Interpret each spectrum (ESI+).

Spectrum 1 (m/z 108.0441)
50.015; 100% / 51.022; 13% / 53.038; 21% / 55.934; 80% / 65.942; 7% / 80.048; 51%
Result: Ion C6H6NO+, likely [M+H]+ of C6H5NO; structure open. Estimated probability 0.79. tR 0.4 min.
Candidates for C6H5NO [M+H]+, with the chance of each: 5-methylidenepyridin-2-one, C=C1C=CC(=O)N=C1 (4%); Pyridine-3-carbaldehyde, O=Cc1cccnc1 (3%); 3-methylidenepyridin-2-one, C=C1C=CC=NC1=O (3%); none of these (90%)
Assigned peaks: 80.048 C5H6N+ (loss of CO); 53.038 C4H5+ (loss of C2HNO); 51.022 C4H3+ (loss of C2H3NO)

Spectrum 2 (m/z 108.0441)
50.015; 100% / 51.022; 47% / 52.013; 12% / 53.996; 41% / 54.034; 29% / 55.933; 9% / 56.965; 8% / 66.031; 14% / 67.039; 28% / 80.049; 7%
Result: Ion C6H6NO+, likely [M+H]+ of C6H5NO; structure open. Estimated probability 0.87. tR 0.4 min.
Assigned peaks: 80.049 C5H6N+ (loss of CO); 54.034 C3H4N+ (loss of C3H2O); 53.996 C2NO+ (loss of C4H6); 51.022 C4H3+ (loss of C2H3NO)

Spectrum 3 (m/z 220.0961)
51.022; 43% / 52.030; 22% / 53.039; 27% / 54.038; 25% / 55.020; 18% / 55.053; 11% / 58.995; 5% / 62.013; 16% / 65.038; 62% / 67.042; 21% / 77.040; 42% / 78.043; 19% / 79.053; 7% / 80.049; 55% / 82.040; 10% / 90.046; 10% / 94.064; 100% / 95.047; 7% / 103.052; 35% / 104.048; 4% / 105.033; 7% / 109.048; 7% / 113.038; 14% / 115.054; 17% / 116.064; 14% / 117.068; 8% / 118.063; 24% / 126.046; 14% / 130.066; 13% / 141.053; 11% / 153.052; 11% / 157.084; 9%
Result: Best ion formula, uncertain: C12H14NO3+. Estimated probability 0.83. tR 0.7 min.
Assigned peaks: 141.053 C7H9O3+ (loss of C5H5N); 130.066 C9H8N+ (loss of C3H6O3); 117.068 C9H9+; 115.054 C9H7+; 113.038 C9H5+; 105.033 C7H5O+; 104.048 C7H6N+; 94.064 C6H8N+; 80.049 C5H6N+; 79.053 C6H7+; 77.040 C6H5+; 65.038 C5H5+; 55.053 C4H7+; 53.039 C4H5+; 51.022 C4H3+

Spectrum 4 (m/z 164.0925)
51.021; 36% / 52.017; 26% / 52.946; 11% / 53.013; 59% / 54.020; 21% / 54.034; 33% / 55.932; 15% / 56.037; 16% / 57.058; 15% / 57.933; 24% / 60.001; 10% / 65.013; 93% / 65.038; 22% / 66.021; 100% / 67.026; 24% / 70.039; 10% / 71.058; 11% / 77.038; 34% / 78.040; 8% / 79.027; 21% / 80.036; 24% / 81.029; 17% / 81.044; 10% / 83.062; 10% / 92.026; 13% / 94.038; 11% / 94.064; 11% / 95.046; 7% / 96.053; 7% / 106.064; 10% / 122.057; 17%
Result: Best ion formula, uncertain: C7H10N5+. Estimated probability 0.61. tR 0.7 min.
Candidates for C7H9N5 [M+H]+, with the chance of each: CN(C)C=NC(C#N)=C(N)C#N (30%); 6-dimethylaminopurine, CN(C)c1ncnc2nc[nH]c12 (23%); none of these (47%)
Assigned peaks: 94.038 C4H4N3+ (loss of C3H6N2); 83.062 C4H7N2+ (loss of C3H3N3); 81.044 C4H5N2+ (loss of C3H5N3); 65.013 C3HN2+ (loss of C4H9N3); 54.034 C3H4N+; 53.013 C2HN2+; 52.017 C3H2N+; 51.021 C4H3+

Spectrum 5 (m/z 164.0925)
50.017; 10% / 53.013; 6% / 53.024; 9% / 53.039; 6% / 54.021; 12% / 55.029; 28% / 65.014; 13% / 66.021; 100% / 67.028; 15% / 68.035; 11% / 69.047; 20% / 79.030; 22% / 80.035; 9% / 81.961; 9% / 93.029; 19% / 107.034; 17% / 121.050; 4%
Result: [M+H]+ of C7H9N5; best candidate, uncertain: 6-dimethylaminopurine, CN(C)c1ncnc2nc[nH]c12. Estimated probability 0.67. tR 0.7 min.
Candidates for C7H9N5 [M+H]+, with the chance of each: 6-dimethylaminopurine, CN(C)c1ncnc2nc[nH]c12 (67%); none of these (33%)
Assigned peaks: 121.050 C5H5N4+ (loss of C2H5N); 107.034 C4H3N4+ (loss of C3H7N); 79.030 C4H3N2+ (loss of C3H7N3); 67.028 C3H3N2+ (loss of C4H7N3); 65.014 C3HN2+ (loss of C4H9N3); 55.029 C2H3N2+; 53.039 C4H5+; 53.013 C2HN2+

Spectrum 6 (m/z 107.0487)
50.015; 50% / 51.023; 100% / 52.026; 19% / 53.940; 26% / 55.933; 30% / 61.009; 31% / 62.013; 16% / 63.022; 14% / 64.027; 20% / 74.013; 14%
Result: The ion is C7H7O+. This scan alone may not settle the call. Estimated probability 0.94. tR 0.6 min.
Assigned peaks: 63.022 C5H3+ (loss of C2H4O); 51.023 C4H3+ (loss of C3H4O)

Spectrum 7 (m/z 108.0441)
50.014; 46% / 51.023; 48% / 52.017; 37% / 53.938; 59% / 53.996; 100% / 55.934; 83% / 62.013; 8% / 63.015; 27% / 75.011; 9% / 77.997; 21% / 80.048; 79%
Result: Ion C6H6NO+, likely [M+H]+ of C6H5NO; structure open. Estimated probability 0.81. tR 0.4 min.
Candidates for C6H5NO [M+H]+, with the chance of each: Pyridine-3-carbaldehyde, O=Cc1cccnc1 (17%); none of these (83%)
Assigned peaks: 80.048 C5H6N+ (loss of CO); 77.997 C4NO+ (loss of C2H6); 53.996 C2NO+ (loss of C4H6); 52.017 C3H2N+ (loss of C3H4O); 51.023 C4H3+ (loss of C2H3NO)

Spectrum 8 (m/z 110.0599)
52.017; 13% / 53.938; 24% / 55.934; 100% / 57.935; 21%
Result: Best ion formula, uncertain: C6H8NO+. Much of the strong signal is not assigned to this ion. tR 0.4 min.

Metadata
Organism: Antarctic bacteria
Instrument: Agilent QTOF
Sample: medium: M2; treatment: lipopolysaccharide (LPS)
Dataset: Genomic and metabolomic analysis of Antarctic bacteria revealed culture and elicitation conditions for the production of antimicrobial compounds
Keywords: Metabolome, Antarctic, Bacteria
